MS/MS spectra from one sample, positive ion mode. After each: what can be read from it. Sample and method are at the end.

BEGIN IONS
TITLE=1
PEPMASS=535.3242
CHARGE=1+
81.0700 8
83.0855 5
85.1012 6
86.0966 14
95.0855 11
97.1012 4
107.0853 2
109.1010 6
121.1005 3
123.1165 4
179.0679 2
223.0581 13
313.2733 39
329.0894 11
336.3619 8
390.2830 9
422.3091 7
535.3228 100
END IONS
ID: Fragments with one fitting formula: 123.1165 C9H15+, 121.1005 C9H13+, 109.1010 C8H13+, 97.1012 C7H13+, 95.0855 C7H11+, 86.0966 C5H12N+, 85.1012 C6H13+, 83.0855 C6H11+, 81.0700 C6H9+. Observed at 6.9 min.

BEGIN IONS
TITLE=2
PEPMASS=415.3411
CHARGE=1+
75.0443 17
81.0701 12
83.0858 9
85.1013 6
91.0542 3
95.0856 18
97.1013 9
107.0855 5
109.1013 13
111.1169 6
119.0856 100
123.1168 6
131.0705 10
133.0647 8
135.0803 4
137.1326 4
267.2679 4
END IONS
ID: The ion is C24H47O5+. A better scan would help confirm this. (p = 0.94). Observed at 6.6 min.
Peaks: 75.0443 C3H7O2+; 81.0701 C6H9+; 83.0858 C6H11+; 85.1013 C6H13+; 95.0856 C7H11+; 97.1013 C7H13+; 107.0855 C8H11+; 109.1013 C8H13+; 111.1169 C8H15+; 119.0856 C9H11+; 123.1168 C9H15+; 131.0705 C6H11O3+; 133.0647 C9H9O+; 135.0803 C9H11O+

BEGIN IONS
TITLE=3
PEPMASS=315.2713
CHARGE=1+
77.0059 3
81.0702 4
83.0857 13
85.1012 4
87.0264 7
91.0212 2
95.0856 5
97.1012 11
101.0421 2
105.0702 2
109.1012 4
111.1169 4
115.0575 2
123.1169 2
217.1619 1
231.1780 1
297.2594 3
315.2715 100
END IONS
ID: Ion C19H39OS+, likely [M+H]+ of C19H38OS; structure open. (p = 0.77). Observed at 6.7 min.
Peaks: 77.0059 C2H5OS+; 81.0702 C6H9+; 83.0857 C6H11+; 85.1012 C6H13+; 87.0264 C4H7S+; 91.0212 C3H7OS+; 95.0856 C7H11+; 97.1012 C7H13+; 101.0421 C5H9S+; 109.1012 C8H13+; 111.1169 C8H15+; 115.0575 C6H11S+; 123.1169 C9H15+; 217.1619 C12H25OS+ (loss of C7H14); 231.1780 C13H27OS+ (loss of C6H12); 315.2715 C19H39OS+ precursor

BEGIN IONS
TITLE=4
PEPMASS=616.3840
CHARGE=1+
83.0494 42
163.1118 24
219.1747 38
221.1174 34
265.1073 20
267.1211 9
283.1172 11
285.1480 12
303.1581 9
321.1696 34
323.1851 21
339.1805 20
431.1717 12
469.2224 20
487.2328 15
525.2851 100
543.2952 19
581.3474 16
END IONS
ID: Ion C35H54NO8+, likely [M+NH4]+ of C35H50O8; structure open. (p = 0.81). Observed at 6.3 min.
Peaks: 83.0494 C5H7O+; 163.1118 C11H15O+; 219.1747 C15H23O+; 221.1174 C13H17O3+; 265.1073 C14H17O5+; 283.1172 C14H19O6+; 285.1480 C18H21O3+; 303.1581 C18H23O4+; 321.1696 C18H25O5+; 323.1851 C18H27O5+; 339.1805 C18H27O6+; 431.1717 C23H27O8+; 487.2328 C27H35O8+; 543.2952 C31H43O8+ (loss of C4H11N); 581.3474 C35H49O7+ (loss of H2O + NH3)

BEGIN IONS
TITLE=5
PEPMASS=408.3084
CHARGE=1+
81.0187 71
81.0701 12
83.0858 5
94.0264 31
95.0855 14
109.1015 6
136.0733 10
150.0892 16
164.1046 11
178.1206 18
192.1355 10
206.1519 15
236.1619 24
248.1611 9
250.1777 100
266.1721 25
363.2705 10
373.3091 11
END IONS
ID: Fragments with one fitting formula: 109.1015 C8H13+, 95.0855 C7H11+, 83.0858 C6H11+, 81.0701 C6H9+. Observed at 6.6 min.

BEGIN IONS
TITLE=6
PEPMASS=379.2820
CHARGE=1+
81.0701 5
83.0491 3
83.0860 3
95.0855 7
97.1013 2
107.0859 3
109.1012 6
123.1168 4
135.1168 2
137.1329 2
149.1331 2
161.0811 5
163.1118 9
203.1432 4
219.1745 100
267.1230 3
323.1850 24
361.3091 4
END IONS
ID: Best ion formula, uncertain: C23H39O4+. (p = 0.69). Observed at 6.4 min.
Peaks: 81.0701 C6H9+; 95.0855 C7H11+; 109.1012 C8H13+; 123.1168 C9H15+; 161.0811 C7H13O4+; 163.1118 C11H15O+; 203.1432 C14H19O+; 219.1745 C15H23O+

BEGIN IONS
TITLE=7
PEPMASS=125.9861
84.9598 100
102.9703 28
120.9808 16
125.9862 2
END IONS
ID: Reads as calcium adduct ion (CaC3H4NO2+). (p = 0.65). Observed at 6.1 min.

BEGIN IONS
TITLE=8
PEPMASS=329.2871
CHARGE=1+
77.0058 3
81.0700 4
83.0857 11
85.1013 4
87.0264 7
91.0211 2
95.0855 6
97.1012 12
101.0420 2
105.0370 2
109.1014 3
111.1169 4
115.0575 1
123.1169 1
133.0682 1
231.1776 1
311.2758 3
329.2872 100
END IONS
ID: Ion C20H41OS+, likely [M+H]+ of C20H40OS; structure open. (p = 0.75). Observed at 6.9 min.
Peaks: 77.0058 C2H5OS+; 81.0700 C6H9+; 83.0857 C6H11+; 85.1013 C6H13+; 87.0264 C4H7S+; 91.0211 C3H7OS+; 95.0855 C7H11+; 97.1012 C7H13+; 101.0420 C5H9S+; 105.0370 C4H9OS+; 109.1014 C8H13+; 111.1169 C8H15+; 115.0575 C6H11S+; 123.1169 C9H15+; 133.0682 C6H13OS+; 231.1776 C13H27OS+ (loss of C7H14); 311.2758 C20H39S+ (loss of H2O); 329.2872 C20H41OS+ precursor

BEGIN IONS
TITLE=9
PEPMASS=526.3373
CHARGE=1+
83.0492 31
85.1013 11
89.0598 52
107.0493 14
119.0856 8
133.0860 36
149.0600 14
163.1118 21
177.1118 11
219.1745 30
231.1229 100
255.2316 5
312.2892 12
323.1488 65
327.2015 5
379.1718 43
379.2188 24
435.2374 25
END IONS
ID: Best ion formula, uncertain: C28H48NO8+. (p = 0.79). Observed at 5.7 min.
Peaks: 83.0492 C5H7O+; 85.1013 C6H13+; 107.0493 C7H7O+; 119.0856 C9H11+; 149.0600 C9H9O2+; 163.1118 C11H15O+; 219.1745 C15H23O+; 231.1229 C11H19O5+; 255.2316 C16H31O2+; 312.2892 C19H38NO2+; 323.1488 C17H23O6+; 327.2015 C14H31O8+

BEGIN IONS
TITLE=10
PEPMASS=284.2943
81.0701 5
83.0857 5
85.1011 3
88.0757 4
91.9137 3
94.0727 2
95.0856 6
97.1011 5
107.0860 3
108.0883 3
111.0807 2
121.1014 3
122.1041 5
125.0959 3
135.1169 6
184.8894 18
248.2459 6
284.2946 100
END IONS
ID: Ion C18H38NO+, likely [M+H]+ of C18H37NO; structure open. (p = 0.78). Observed at 6.8 min.
Peaks: 81.0701 C6H9+; 83.0857 C6H11+; 85.1011 C6H13+; 88.0757 C4H10NO+; 95.0856 C7H11+; 97.1011 C7H13+; 107.0860 C8H11+; 111.0807 C7H11O+; 121.1014 C9H13+; 125.0959 C8H13O+; 135.1169 C10H15+; 284.2946 C18H38NO+ precursor

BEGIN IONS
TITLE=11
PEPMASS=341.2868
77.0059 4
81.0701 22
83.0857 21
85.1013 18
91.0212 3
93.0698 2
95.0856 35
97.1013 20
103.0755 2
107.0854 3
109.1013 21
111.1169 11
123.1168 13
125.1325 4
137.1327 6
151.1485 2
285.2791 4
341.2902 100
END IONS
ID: Candidate ion formulas, none certain: C21H41OS+ (score 0.54, explains 93%). Under C21H41OS+: fragment formulas: 151.1485 C11H19+, 137.1327 C10H17+, 125.1325 C9H17+, 123.1168 C9H15+, 111.1169 C8H15+, 109.1013 C8H13+, 107.0854 C8H11+, 97.1013 C7H13+, 95.0856 C7H11+, 93.0698 C7H9+, 91.0212 C3H7OS+, 85.1013 C6H13+, 83.0857 C6H11+, 81.0701 C6H9+, 77.0059 C2H5OS+. Observed at 6.9 min.

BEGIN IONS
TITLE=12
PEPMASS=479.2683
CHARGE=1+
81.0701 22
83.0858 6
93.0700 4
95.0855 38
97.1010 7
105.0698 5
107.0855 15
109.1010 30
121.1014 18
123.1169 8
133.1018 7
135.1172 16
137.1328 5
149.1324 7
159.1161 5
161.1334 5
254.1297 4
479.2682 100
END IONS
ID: Best ion formula, uncertain: C28H41NaO3P+. Another ion of the same compound would help confirm this. (p = 0.69). Observed at 7.0 min.
Peaks: 81.0701 C6H9+; 83.0858 C6H11+; 93.0700 C7H9+; 95.0855 C7H11+; 97.1010 C7H13+; 105.0698 C8H9+; 107.0855 C8H11+; 109.1010 C8H13+; 121.1014 C9H13+; 123.1169 C9H15+; 133.1018 C10H13+; 135.1172 C10H15+; 137.1328 C10H17+; 149.1324 C11H17+; 159.1161 C12H15+; 161.1334 C12H17+; 479.2682 C28H41NaO3P+ precursor

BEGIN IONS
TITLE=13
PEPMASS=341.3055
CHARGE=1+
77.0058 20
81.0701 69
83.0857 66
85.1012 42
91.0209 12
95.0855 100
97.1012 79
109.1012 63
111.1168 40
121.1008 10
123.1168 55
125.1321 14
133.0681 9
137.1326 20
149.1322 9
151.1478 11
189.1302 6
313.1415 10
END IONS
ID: Tentatively the lipid MG 18:0 (C21H42O4, [M+H-H2O]+). (p = 0.59). Observed at 6.8 min.
Peaks: 81.0701 C6H9+; 83.0857 C6H11+; 85.1012 C6H13+; 95.0855 C7H11+; 97.1012 C7H13+; 109.1012 C8H13+; 111.1168 C8H15+; 121.1008 C9H13+; 123.1168 C9H15+; 125.1321 C9H17+; 137.1326 C10H17+; 149.1322 C11H17+; 151.1478 C11H19+

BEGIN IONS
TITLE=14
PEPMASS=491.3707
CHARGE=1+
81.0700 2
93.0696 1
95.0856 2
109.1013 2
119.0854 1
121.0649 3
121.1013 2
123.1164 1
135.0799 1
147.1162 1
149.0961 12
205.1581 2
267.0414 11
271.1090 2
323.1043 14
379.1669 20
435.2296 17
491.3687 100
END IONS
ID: Best ion formula, uncertain: C28H52NaO5+. A better scan would help confirm this. Observed at 6.7 min.

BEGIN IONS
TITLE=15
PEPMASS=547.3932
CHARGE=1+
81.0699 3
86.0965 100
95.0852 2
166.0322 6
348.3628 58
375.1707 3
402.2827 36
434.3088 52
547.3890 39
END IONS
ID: Fragments with one fitting formula: 86.0965 C5H12N+. Candidate ion formulas, none certain: C32H55N2O3S+ (score 0.11, explains 89%). Observed at 6.6 min.

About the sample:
Source: Homo sapiens
Acquired on: Q Exactive
Preparation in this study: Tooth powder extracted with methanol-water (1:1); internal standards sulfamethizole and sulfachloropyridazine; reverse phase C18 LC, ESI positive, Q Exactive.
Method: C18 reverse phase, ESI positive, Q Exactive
Clinical group: no disease reported
Extract: methanol-water (1:1)
Material: tooth powder
Dataset: phase2 1000 teeth
MassIVE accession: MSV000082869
